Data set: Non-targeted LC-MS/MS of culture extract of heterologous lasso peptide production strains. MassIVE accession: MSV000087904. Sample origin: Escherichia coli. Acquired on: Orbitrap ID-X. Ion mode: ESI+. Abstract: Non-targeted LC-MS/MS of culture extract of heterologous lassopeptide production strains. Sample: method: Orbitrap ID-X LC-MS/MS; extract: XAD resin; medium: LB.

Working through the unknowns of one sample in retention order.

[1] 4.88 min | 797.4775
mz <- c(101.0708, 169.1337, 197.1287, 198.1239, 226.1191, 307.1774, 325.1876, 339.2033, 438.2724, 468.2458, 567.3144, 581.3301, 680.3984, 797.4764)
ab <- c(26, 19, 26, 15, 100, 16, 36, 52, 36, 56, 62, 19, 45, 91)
label <- c("C4H9N2O+", "C9H17N2O+", "C10H17N2O2+", "C9H16N3O2+", "C10H16N3O3+", "C15H23N4O3+", NA, NA, "C21H36N5O5+", NA, NA, NA, NA, "C37H65N8O11+ (precursor)")
Annotation: C37H65N8O11+; most likely C37H64N8O11 as [M+H]+. No structure assigned.

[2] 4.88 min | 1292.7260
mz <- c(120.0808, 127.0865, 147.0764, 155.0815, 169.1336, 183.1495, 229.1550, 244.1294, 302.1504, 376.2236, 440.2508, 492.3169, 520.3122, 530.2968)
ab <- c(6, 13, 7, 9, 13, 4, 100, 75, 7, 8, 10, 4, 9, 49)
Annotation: Low-mass fragments fit 169.1336 C9H17N2O+, 155.0815 C7H11N2O2+, 147.0764 C5H11N2O3+, 127.0865 C6H11N2O+, 120.0808 C8H10N+.

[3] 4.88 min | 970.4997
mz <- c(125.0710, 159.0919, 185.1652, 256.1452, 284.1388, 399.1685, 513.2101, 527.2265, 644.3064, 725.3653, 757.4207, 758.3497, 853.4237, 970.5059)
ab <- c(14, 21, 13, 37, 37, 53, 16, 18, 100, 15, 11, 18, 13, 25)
label <- c("C6H9N2O+", "C10H11N2+", "C10H21N2O+", "C15H18N3O+", "C16H18N3O2+", NA, NA, NA, NA, NA, NA, NA, NA, "C45H68N11O13+ (precursor)")
Annotation: C45H68N11O13+; most likely C45H67N11O13 as [M+H]+. No structure assigned.

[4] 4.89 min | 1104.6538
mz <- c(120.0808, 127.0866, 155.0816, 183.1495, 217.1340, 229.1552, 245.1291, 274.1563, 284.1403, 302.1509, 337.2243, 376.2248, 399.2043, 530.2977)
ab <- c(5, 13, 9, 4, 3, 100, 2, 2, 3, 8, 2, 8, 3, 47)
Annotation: Low-mass fragments fit 155.0816 C7H11N2O2+, 127.0866 C6H11N2O+.

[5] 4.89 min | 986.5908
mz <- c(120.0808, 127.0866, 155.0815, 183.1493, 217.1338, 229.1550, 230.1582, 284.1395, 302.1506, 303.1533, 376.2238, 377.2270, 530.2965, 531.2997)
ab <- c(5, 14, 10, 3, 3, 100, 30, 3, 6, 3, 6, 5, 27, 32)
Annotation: Low-mass fragments fit 155.0815 C7H11N2O2+, 127.0866 C6H11N2O+, 120.0808 C8H10N+.

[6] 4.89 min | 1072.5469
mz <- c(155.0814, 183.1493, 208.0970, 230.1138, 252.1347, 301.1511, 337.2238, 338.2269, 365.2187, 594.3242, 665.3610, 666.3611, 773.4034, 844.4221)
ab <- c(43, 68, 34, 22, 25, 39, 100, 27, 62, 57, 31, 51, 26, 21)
label <- c("C7H11N2O2+", "C10H19N2O+", "C11H14NO3+", "C9H16N3O4+", "C12H18N3O3+", NA, NA, NA, NA, NA, NA, NA, NA, NA)
Annotation: Tentative composition C53H74N11O13+.

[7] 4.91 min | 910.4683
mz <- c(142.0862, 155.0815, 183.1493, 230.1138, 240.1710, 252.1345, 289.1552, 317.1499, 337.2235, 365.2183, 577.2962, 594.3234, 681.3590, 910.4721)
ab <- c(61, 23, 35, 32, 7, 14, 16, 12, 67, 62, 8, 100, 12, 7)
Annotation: Low-mass fragments fit 155.0815 C7H11N2O2+, 142.0862 C7H12NO2+.

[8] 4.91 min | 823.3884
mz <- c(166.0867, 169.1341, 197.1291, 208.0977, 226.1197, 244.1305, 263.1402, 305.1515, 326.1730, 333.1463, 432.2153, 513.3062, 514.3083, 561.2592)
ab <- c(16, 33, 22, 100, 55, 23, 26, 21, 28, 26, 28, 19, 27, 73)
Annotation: Low-mass fragments fit 169.1341 C9H17N2O+, 166.0867 C9H12NO2+.

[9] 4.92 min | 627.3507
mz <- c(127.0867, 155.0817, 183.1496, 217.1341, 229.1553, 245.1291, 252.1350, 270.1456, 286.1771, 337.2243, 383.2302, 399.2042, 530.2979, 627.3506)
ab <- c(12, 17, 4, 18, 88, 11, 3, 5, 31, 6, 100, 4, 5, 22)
label <- c("C6H11N2O+", "C7H11N2O2+", "C10H19N2O+", "C13H17N2O+", "C11H21N2O3+", "C14H17N2O2+", NA, "C12H20N3O4+", "C13H24N3O4+", "C17H29N4O3+", "C18H31N4O5+", NA, "C27H40N5O6+ loss of C5H7NO", "C32H47N6O7+ (precursor)")
Annotation: [M+H]+ of C32H46N6O7; probably Isoleucine, L-prolyl-phenylalanyl-prolylglycyl-prolyl-, CCC(C)C(NC(=O)C1CCCN1C(=O)CNC(=O)C1CCCN1C(=O)C(Cc1ccccc1)NC(=O)C1CCCN1)C(=O)O or a near isomer.
Ranked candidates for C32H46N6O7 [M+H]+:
- Isoleucine, L-prolyl-phenylalanyl-prolylglycyl-prolyl-, CCC(C)C(NC(=O)C1CCCN1C(=O)CNC(=O)C1CCCN1C(=O)C(Cc1ccccc1)NC(=O)C1CCCN1)C(=O)O, p=72%
- CC(C)CC(NC(=O)C1CCCN1C(=O)CNC(=O)C1CCCN1C(=O)C(Cc1ccccc1)NC(=O)C1CCCN1)C(=O)O (in silico), p=3%
- other, p=25%

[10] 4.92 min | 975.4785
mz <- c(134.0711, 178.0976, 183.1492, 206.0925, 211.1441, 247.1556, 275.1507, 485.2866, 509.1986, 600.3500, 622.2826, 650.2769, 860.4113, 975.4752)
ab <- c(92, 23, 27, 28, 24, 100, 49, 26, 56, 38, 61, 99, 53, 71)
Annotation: Low-mass fragments fit 134.0711 C7H8N3+.

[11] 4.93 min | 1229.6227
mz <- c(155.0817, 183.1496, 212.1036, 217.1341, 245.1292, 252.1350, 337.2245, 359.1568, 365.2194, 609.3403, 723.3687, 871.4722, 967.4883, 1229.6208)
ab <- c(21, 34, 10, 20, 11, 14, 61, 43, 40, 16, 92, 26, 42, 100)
label <- c("C7H11N2O2+", "C10H19N2O+", "C9H14N3O3+", "C13H17N2O+", "C14H17N2O2+", "C12H18N3O3+", "C17H29N4O3+", NA, NA, NA, NA, NA, NA, "C60H85N12O16+ (precursor)")
Annotation: Tentative composition C60H85N12O16+.

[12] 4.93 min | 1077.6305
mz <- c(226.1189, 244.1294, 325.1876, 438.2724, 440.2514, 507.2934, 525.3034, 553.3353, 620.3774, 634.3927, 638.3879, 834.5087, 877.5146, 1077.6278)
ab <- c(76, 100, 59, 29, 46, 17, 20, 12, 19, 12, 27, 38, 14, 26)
label <- c("C10H16N3O3+", "C10H18N3O4+", NA, NA, NA, NA, NA, NA, NA, NA, NA, NA, NA, "C50H85N12O14+ (precursor)")
Annotation: C50H85N12O14+; most likely C50H84N12O14 as [M+H]+. No structure assigned.

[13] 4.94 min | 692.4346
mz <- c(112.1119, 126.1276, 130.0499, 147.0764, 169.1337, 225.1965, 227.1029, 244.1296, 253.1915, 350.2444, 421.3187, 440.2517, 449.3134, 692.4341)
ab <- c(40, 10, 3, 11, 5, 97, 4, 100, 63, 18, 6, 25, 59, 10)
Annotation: Low-mass fragments fit 169.1337 C9H17N2O+, 147.0764 C5H11N2O3+, 126.1276 C8H16N+, 112.1119 C7H14N+.

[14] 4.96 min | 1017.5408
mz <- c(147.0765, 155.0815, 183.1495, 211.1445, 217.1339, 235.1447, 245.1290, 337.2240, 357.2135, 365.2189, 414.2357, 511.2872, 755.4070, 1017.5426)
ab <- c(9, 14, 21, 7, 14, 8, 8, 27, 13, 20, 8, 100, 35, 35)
label <- c("C5H11N2O3+", "C7H11N2O2+", "C10H19N2O+", "C11H19N2O2+", "C13H17N2O+", "C13H19N2O2+", "C14H17N2O2+", "C17H29N4O3+", NA, NA, NA, NA, NA, "C51H73N10O12+ (precursor)")
Annotation: Tentative composition C51H73N10O12+. Another ion of the same compound would help confirm this.

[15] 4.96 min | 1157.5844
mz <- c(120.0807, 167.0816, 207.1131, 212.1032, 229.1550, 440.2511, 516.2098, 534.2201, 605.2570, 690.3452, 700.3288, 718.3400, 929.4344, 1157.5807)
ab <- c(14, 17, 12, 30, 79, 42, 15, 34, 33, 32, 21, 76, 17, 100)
label <- c("C8H10N+", "C8H11N2O2+", "C11H15N2O2+", "C9H14N3O3+", "C11H21N2O3+", NA, NA, NA, NA, NA, NA, NA, NA, "C53H81N12O17+ (precursor)")
Annotation: Tentative composition C53H81N12O17+.

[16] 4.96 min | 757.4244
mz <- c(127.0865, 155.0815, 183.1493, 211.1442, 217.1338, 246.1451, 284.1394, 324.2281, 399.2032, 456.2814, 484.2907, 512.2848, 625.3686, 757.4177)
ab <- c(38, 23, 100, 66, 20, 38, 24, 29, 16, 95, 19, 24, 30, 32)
label <- c("C6H11N2O+", "C7H11N2O2+", "C10H19N2O+", "C11H19N2O2+", "C13H17N2O+", "C10H20N3O4+", "C16H18N3O2+", "C17H30N3O3+", NA, "C21H38N5O6+", NA, NA, NA, "C37H57N8O9+ (precursor)")
Annotation: Tentatively CCC(C)C(NC(=O)C1CCCN1C(=O)C(Cc1ccccc1)NC(=O)C1CCCN1C(=O)CN)C(=O)NC(CC(C)C)C(=O)NC(CC(N)=O)C(=O)O or a related isomer (C37H56N8O9, [M+H]+).
Ranked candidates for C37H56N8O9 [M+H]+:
- CCC(C)C(NC(=O)C1CCCN1C(=O)C(Cc1ccccc1)NC(=O)C1CCCN1C(=O)CN)C(=O)NC(CC(C)C)C(=O)NC(CC(N)=O)C(=O)O, p=10%
- other, p=90%

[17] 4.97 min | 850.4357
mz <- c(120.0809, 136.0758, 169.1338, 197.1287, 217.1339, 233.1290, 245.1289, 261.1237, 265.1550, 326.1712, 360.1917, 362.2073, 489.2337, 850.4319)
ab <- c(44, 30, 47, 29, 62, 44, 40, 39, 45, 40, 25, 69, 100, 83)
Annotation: Low-mass fragments fit 169.1338 C9H17N2O+, 136.0758 C8H10NO+, 120.0809 C8H10N+. Possible markers: 136.0758 (tyrosine immonium), 120.0809 (phenylalanine immonium).

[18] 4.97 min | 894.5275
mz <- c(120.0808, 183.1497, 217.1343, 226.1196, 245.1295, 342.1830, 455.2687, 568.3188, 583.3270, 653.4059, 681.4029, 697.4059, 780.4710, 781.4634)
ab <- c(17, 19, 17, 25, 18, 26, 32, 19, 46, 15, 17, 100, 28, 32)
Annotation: Low-mass fragments fit 120.0808 C8H10N+. Possible markers: 120.0808 (phenylalanine immonium).

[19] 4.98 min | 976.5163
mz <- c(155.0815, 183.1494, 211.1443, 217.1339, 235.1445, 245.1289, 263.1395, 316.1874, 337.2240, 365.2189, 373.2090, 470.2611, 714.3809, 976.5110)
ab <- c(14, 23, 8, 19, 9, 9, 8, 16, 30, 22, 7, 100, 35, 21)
label <- c("C7H11N2O2+", "C10H19N2O+", "C11H19N2O2+", "C13H17N2O+", "C13H19N2O2+", "C14H17N2O2+", "C14H19N2O3+", NA, "C17H29N4O3+", NA, NA, NA, NA, "C49H70N9O12+ (precursor)")
Annotation: C49H70N9O12+; most likely C49H69N9O12 as [M+H]+. No structure assigned.

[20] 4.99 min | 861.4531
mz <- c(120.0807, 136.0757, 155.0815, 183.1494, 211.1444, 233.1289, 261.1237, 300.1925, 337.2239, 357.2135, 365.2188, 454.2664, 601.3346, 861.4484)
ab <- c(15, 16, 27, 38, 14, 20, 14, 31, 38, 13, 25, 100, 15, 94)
label <- c("C8H10N+", "C8H10NO+", "C7H11N2O2+", "C10H19N2O+", "C11H19N2O2+", "C13H17N2O2+", "C14H17N2O3+", NA, NA, NA, NA, NA, "C30H45N6O7+", "C44H61N8O10+ (precursor)")
Annotation: Tentative composition C44H61N8O10+.

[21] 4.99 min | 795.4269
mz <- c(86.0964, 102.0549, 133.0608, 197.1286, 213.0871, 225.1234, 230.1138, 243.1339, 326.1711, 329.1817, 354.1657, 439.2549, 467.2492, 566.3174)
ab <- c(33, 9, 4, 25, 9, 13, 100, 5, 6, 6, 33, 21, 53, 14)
label <- c("C5H12N+", "C4H8NO2+", "C4H9N2O3+", "C10H17N2O2+", "C9H13N2O4+", "C11H17N2O3+", "C9H16N3O4+", "C11H19N2O4+", "C15H24N3O5+", NA, "C16H24N3O6+", NA, NA, NA)
Annotation: C36H59N8O12+; most likely C36H58N8O12 as [M+H]+. No structure assigned.
Ranked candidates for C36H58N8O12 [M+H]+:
- CCC(C)C(NC(=O)C(CCC(=O)O)NC(=O)C(CC(C)C)NC(=O)C1CCC(=O)N1)C(=O)NC(C(=O)N1CCCC1C(=O)NC(CC(N)=O)C(=O)O)C(C)C (in silico), p=8%
- CCC(C)C(NC(=O)C1CCC(=O)N1)C(=O)NC(CCC(=O)O)C(=O)NC(C(=O)NC(C(=O)N1CCCC1C(=O)NC(CC(N)=O)C(=O)O)C(C)C)C(C)CC (in silico), p=3%
- other, p=89%

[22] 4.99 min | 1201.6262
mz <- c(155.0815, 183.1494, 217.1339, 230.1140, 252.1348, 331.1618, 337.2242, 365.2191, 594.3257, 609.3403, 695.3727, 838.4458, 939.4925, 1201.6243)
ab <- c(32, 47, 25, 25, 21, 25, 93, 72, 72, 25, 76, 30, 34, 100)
label <- c("C7H11N2O2+", "C10H19N2O+", "C13H17N2O+", NA, "C12H18N3O3+", NA, "C17H29N4O3+", NA, NA, NA, NA, NA, NA, "C59H85N12O15+ (precursor)")
Annotation: Tentatively CCC(C)C(NC(=O)C1CCCN1C(=O)CNC(=O)C1CCCN1C(=O)C(Cc1ccccc1)NC(=O)C1CCCN1C(=O)C(N)Cc1ccc(O)cc1)C(=O)N1CCCC1C(=O)NC(CC(N)=O)C(=O)NC(CO)C(=O)NC(CC(C)C)C(=O)O or a related isomer (C59H84N12O15, [M+H]+).

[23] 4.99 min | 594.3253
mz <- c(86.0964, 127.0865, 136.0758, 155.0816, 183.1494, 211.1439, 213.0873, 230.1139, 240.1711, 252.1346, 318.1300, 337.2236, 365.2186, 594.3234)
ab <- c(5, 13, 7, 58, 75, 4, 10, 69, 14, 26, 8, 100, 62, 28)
label <- c("C5H12N+", "C6H11N2O+", "C8H10NO+", "C7H11N2O2+", "C10H19N2O+", "C11H19N2O2+", "C9H13N2O4+", "C9H16N3O4+", "C12H22N3O2+", "C12H18N3O3+", NA, NA, NA, "C27H44N7O8+ (precursor)")
Annotation: Tentatively CCC(C)C(NC(=O)C1CCCN1C(=O)CNC(=O)C1CCCN1)C(=O)N1CCCC1C(=O)NC(CC(N)=O)C(=O)O or a related isomer (C27H43N7O8, [M+H]+).
Ranked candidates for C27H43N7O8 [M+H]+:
- CCC(C)C(NC(=O)C1CCCN1C(=O)CNC(=O)C1CCCN1)C(=O)N1CCCC1C(=O)NC(CC(N)=O)C(=O)O, p=40%
- CC(C)CC(NC(=O)C1CCCN1C(=O)CNC(=O)C1CCCN1)C(=O)N1CCCC1C(=O)NC(CC(N)=O)C(=O)O (in silico), p=4%
- other, p=56%

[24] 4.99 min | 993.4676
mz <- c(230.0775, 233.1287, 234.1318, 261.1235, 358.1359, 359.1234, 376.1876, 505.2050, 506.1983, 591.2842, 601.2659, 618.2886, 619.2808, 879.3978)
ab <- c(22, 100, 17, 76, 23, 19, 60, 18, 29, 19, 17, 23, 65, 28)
label <- c("C8H12N3O5+", "C13H17N2O2+", NA, "C14H17N2O3+", NA, "C18H19N2O6+", NA, NA, NA, NA, NA, NA, NA, "C41H55N10O12+")
Annotation: Tentative composition C47H65N10O14+. A better scan would help confirm this.

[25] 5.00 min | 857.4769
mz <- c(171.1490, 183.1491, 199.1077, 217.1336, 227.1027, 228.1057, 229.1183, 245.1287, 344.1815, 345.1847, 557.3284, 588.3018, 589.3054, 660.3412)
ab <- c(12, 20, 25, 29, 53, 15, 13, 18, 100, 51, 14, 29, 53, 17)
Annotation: Unknown.

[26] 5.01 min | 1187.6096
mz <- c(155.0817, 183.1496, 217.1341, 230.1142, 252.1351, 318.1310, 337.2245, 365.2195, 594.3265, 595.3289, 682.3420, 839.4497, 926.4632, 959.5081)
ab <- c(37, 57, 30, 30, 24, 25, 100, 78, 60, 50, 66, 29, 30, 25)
label <- c("C7H11N2O2+", "C10H19N2O+", "C13H17N2O+", NA, "C12H18N3O3+", NA, "C17H29N4O3+", NA, NA, NA, NA, NA, NA, NA)
Annotation: C58H83N12O15+; most likely C58H82N12O15 as [M+H]+. No structure assigned. A better scan would help confirm this.

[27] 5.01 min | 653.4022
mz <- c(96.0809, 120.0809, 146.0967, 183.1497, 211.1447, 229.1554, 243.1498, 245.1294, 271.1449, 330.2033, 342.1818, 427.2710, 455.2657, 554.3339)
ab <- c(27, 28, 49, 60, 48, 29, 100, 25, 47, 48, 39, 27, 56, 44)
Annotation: Low-mass fragments fit 146.0967 C10H12N+, 120.0809 C8H10N+, 96.0809 C6H10N+. Possible markers: 120.0809 (phenylalanine immonium). Ranked ion formulas (unconfirmed): C34H57N2O10+, score 0.22.

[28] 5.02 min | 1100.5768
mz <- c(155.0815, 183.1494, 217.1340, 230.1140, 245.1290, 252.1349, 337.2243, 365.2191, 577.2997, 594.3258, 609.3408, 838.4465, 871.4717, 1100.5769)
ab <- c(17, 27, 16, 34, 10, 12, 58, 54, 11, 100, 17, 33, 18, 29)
label <- c("C7H11N2O2+", "C10H19N2O+", "C13H17N2O+", NA, "C14H17N2O2+", "C12H18N3O3+", "C17H29N4O3+", NA, NA, NA, NA, NA, NA, "C55H78N11O13+ (precursor)")
Annotation: The ion is C55H78N11O13+.

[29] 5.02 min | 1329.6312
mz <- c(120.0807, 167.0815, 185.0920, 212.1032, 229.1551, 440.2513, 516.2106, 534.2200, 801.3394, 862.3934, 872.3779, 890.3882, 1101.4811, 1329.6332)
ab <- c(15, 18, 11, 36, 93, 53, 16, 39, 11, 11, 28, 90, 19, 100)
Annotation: Low-mass fragments fit 167.0815 C8H11N2O2+, 120.0807 C8H10N+. Possible markers: 120.0807 (phenylalanine immonium).
